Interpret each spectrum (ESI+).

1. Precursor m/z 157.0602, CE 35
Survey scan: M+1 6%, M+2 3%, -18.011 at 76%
83.0613 | 4 (C4H7N2+ (*Cc1c[nH]cn1)); 111.0553 | 100 (C5H7N2O+ (loss of CH2O2)); 157.0604 | 53 (precursor)
Call: Likely O=C(O)C(O)Cc1c[nH]cn1 (C6H8N2O3, [M+H]+). (p = 0.76). RT = 5.3 min.
Candidates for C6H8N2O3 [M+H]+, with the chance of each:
- 0.76 O=C(O)C(O)Cc1c[nH]cn1
- 0.24 other

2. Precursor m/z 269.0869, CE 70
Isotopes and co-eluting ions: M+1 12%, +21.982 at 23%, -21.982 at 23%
110.0355 | 9 (C4H4N3O+ (loss of C6H9NO4)); 110.0718 | 6 (C5H8N3+ (loss of C5H5NO5)); 137.0455 | 100 (C5H5N4O+ (loss of C5H8O4))
Call: Tentatively Inosine, O=c1nc[nH]c2c1ncn2C1OC(CO)C(O)C1O (C10H12N4O5, [M+H]+). (p = 0.59). RT = 5.4 min.
Candidates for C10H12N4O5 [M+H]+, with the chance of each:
- 0.59 Inosine, O=c1nc[nH]c2c1ncn2C1OC(CO)C(O)C1O
- 0.08 Allopurinol riboside, OCC1OC(n2ncc3c(O)ncnc32)C(O)C1O
- 0.33 other

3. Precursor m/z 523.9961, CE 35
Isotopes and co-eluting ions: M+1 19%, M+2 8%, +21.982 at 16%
97.0284 | 7 (C5H5O2+); 152.0564 | 100 (C5H6N5O+)
Call: Likely Guanosine triphosphate, Nc1nc2c(ncn2C2OC(COP(=O)(O)OP(=O)(O)OP(=O)(O)O)C(O)C2O)c(=O)[nH]1 or a close isomer (C10H16N5O14P3, [M+H]+). (p = 0.77). RT = 12.0 min.
Candidates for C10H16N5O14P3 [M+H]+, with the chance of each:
- 0.47 Guanosine triphosphate, Nc1nc2c(ncn2C2OC(COP(=O)(O)OP(=O)(O)OP(=O)(O)O)C(O)C2O)c(=O)[nH]1
- 0.07 N=c1nc(O)c2ncn(C3OC(COP(=O)(O)OP(=O)(O)O)C(OP(=O)(O)O)C3O)c2[nH]1
- 0.05 8-hydroxy-ATP, Nc1ncnc2c1nc(O)n2C1OC(COP(=O)(O)OP(=O)(O)OP(=O)(O)O)C(O)C1O
- 0.41 other

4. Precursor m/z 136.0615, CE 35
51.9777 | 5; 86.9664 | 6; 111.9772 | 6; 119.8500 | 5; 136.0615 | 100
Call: Best ion formula, uncertain: C5H6N5+. The spectrum may be mixed. RT = 13.8 min

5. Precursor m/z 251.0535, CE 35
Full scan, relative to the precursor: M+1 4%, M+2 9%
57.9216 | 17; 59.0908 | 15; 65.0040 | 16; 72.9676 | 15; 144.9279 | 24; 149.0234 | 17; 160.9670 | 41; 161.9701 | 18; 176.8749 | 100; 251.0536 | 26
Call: Likely inorganic or metal-containing ion. (p = 0.65). RT = 19.0 min

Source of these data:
Species: Mus musculus
Acquired on: Thermo Q Exactive Orbitrap
Time: embryonic day 12
Treatment: 13C-glucose infusion of dam for 3 hours
Material: fetal brain
Genotype: wild type dam
Health: normal pregnancy (euglycemic)
Run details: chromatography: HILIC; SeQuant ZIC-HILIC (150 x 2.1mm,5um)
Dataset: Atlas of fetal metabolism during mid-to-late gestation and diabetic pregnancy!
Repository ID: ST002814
